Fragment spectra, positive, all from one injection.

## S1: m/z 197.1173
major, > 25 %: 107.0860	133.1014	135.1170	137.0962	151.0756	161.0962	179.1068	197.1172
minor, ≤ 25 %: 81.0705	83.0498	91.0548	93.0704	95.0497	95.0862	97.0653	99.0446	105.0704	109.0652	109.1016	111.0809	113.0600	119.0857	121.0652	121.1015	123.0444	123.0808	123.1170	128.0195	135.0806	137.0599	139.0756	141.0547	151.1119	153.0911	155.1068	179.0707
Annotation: [M+H]+ of C11H16O3; probably Loliolide, CC1(C)CC(O)CC2(C)OC(=O)C=C12 or a near isomer. Class: Benzofurans. (p = 0.77). Elutes at 34 s.
Structure candidates for C11H16O3 [M+H]+, most likely first: Loliolide, CC1(C)CC(O)CC2(C)OC(=O)C=C12: 41%; not listed: 59%
Annotated peaks: m/z 197.1172 precursor; m/z 179.1068 C11H15O2+ loss of H2O; m/z 161.0962 C11H13O+ loss of 2 H2O; m/z 155.1068 C9H15O2+ loss of C2H2O; m/z 153.0911 C9H13O2+ loss of C2H4O; m/z 151.1119 C10H15O+ loss of CH2O2; m/z 151.0756 C9H11O2+ loss of C2H6O; m/z 141.0547 C7H9O3+ loss of C4H8; m/z 139.0756 C8H11O2+ loss of C3H6O; m/z 137.0962 C9H13O+ loss of C2H4O2; m/z 137.0599 C8H9O2+ loss of C3H8O; m/z 135.1170 C10H15+ loss of CH2O3; m/z 123.1170 C9H15+ loss of C2H2O3; m/z 123.0444 C7H7O2+ loss of C4H10O; m/z 121.0652 C8H9O+ loss of C3H8O2; m/z 119.0857 C9H11+ loss of C2H6O3; m/z 113.0600 C6H9O2+ loss of C5H8O; m/z 111.0809 C7H11O+ loss of C4H6O2; m/z 109.1016 C8H13+ loss of C3H4O3; m/z 109.0652 C7H9O+ loss of C4H8O2; m/z 107.0860 C8H11+ loss of C3H6O3; m/z 105.0704 C8H9+ loss of C3H8O3; m/z 99.0446 C5H7O2+ loss of C6H10O; m/z 97.0653 C6H9O+; m/z 95.0862 C7H11+; m/z 95.0497 C6H7O+; m/z 93.0704 C7H9+; m/z 91.0548 C7H7+; m/z 83.0498 C5H7O+; m/z 81.0705 C6H9+

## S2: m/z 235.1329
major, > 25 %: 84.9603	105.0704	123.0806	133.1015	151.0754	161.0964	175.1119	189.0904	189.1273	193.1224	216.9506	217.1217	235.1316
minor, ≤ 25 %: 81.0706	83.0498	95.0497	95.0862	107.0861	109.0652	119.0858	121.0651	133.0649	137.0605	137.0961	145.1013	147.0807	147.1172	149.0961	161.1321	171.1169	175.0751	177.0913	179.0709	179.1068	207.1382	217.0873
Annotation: Mass differences fit H2O to 217.1217, C2H2O to 193.1224, CH2O2 to 189.1273, C2H4O2 to 175.1119. Fragments with one fitting formula: 171.1169 C13H15+, 147.1172 C11H15+, 137.0961 C9H13O+, 121.0651 C8H9O+, 119.0858 C9H11+, 109.0652 C7H9O+, 107.0861 C8H11+, 105.0704 C8H9+, 95.0497 C6H7O+. Elutes at 34 s.

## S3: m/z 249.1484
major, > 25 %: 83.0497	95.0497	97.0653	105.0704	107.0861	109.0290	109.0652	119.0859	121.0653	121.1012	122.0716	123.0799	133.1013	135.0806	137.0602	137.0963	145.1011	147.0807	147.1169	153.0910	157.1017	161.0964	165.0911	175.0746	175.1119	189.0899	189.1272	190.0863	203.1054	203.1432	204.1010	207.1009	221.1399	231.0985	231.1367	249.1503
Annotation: Mass differences fit C3H6 to 207.1009, CH2O2 to 203.1432, C2H4O2 to 189.1272. Fragments with one fitting formula: 165.0911 C10H13O2+, 157.1017 C12H13+, 147.1169 C11H15+, 137.0963 C9H13O+, 137.0602 C8H9O2+, 121.0653 C8H9O+, 119.0859 C9H11+, 109.0652 C7H9O+, 109.0290 C6H5O2+, 107.0861 C8H11+, 105.0704 C8H9+, 97.0653 C6H9O+, 95.0497 C6H7O+, 83.0497 C5H7O+. Elutes at 35 s.

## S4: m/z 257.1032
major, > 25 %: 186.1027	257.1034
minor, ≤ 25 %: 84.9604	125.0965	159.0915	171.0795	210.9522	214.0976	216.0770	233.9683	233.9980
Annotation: Tentatively Lumiflavin, Cc1cc2nc3c(O)nc(=O)nc-3n(C)c2cc1C or a related isomer (C13H12N4O2, [M+H]+). Class: Pteridines and derivatives. (p = 0.52). Elutes at 35 s.
Structure candidates for C13H12N4O2 [M+H]+, most likely first: Lumiflavin, Cc1cc2nc3c(O)nc(=O)nc-3n(C)c2cc1C: 46%; not listed: 54%
Annotated peaks: m/z 257.1034 precursor; m/z 216.0770 C11H10N3O2+ loss of C2H3N; m/z 214.0976 C12H12N3O+ loss of HNCO; m/z 186.1027 C11H12N3+ loss of C2HNO2

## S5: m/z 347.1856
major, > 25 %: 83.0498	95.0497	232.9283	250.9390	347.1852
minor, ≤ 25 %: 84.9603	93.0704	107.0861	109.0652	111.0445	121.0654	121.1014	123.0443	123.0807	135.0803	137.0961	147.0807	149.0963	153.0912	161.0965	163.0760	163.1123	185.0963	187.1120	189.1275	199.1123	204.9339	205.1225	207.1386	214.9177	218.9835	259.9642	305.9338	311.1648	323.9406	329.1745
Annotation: Ion formula C20H27O5+; adduct and structure open. (p = 0.90). Elutes at 36 s.
Annotated peaks: m/z 347.1852 precursor; m/z 329.1745 C20H25O4+ loss of H2O; m/z 311.1648 C20H23O3+ loss of 2 H2O; m/z 207.1386 C13H19O2+; m/z 205.1225 C13H17O2+; m/z 199.1123 C14H15O+; m/z 189.1275 C13H17O+; m/z 187.1120 C13H15O+; m/z 185.0963 C13H13O+; m/z 163.1123 C11H15O+; m/z 163.0760 C10H11O2+; m/z 161.0965 C11H13O+; m/z 153.0912 C9H13O2+; m/z 147.0807 C10H11O+; m/z 137.0961 C9H13O+; m/z 123.0443 C7H7O2+; m/z 121.0654 C8H9O+; m/z 111.0445 C6H7O2+; m/z 109.0652 C7H9O+; m/z 107.0861 C8H11+; m/z 95.0497 C6H7O+; m/z 93.0704 C7H9+; m/z 83.0498 C5H7O+

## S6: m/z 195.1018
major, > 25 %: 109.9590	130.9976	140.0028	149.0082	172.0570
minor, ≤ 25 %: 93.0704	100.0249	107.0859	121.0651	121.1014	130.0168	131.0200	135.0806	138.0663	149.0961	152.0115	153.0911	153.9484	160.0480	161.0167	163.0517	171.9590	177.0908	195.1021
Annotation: Tentative composition C11H15O3+. A better scan would help confirm this. Much of the strong signal is not assigned to this ion. Elutes at 37 s.

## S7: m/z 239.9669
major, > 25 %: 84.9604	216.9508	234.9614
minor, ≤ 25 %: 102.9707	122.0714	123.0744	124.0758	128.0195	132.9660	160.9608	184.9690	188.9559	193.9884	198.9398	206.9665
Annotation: Reads as inorganic or metal-containing ion. (p = 0.80). Elutes at 37 s.

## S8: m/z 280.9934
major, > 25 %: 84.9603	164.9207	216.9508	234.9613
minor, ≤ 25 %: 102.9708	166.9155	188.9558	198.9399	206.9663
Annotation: Reads as inorganic or metal-containing ion. (p = 0.80). Elutes at 37 s.

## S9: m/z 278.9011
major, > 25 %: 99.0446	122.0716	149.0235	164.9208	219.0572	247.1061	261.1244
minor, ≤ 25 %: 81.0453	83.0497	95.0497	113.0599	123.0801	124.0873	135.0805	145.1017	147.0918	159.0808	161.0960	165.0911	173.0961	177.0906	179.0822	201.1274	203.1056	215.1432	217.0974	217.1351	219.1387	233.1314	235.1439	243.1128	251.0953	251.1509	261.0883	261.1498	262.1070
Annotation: No annotation. Elutes at 40 s.

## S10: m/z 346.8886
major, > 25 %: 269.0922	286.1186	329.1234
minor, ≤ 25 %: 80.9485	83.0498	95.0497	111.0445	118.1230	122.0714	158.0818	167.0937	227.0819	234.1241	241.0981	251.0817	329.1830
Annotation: Reads as inorganic or metal-containing ion. A better scan would help confirm this. (p = 0.78). Elutes at 40 s.

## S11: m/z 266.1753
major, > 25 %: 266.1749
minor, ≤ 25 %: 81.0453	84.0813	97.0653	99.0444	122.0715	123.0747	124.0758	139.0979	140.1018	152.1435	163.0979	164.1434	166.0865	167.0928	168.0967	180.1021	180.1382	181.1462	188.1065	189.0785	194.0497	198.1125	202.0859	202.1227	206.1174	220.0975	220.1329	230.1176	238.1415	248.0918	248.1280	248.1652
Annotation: Tentative composition C15H24NO3+. This spectrum alone may not be enough to confirm it. Elutes at 42 s.

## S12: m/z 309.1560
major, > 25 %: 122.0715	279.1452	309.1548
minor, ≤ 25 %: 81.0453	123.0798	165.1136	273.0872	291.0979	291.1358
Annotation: Mass differences fit CH2O to 279.1452. Fragments with one fitting formula: 165.1136 C8H13N4+, 122.0715 C6H8N3+. Candidate ion formulas, none certain: C14H21N4O4+ (score 0.17, explains 69%). Elutes at 43 s.

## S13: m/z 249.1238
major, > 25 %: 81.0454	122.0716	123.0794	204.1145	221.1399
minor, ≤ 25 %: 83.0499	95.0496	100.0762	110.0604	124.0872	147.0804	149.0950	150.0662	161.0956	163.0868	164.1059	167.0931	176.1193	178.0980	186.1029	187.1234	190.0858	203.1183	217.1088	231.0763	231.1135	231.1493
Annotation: Mass differences fit H2O to 231.1135. Fragments with one fitting formula: 124.0872 C6H10N3+, 100.0762 C5H10NO+. Elutes at 46 s.

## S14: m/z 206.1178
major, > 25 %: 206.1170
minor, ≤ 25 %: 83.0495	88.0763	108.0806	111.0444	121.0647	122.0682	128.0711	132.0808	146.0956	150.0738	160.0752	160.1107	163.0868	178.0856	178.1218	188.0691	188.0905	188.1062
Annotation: Tentative composition C12H16NO2+. Elutes at 46 s.

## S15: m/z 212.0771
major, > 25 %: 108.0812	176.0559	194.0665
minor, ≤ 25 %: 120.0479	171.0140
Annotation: Tentative composition C6H14NO7+. This ion alone may not settle the call. (p = 0.79). Elutes at 56 s.
Annotated peaks: m/z 194.0665 C6H12NO6+ loss of H2O; m/z 176.0559 C6H10NO5+ loss of 2 H2O

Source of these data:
Source given for the study: Bacillariophyta
Mass spectrometer: Q Exactive
Preparation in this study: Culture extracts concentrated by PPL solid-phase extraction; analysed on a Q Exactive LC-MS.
Extract: PPL solid-phase extraction
Project: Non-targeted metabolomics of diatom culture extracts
Tags: Diatom, Exometabolome, Environmental Metabolomics
MassIVE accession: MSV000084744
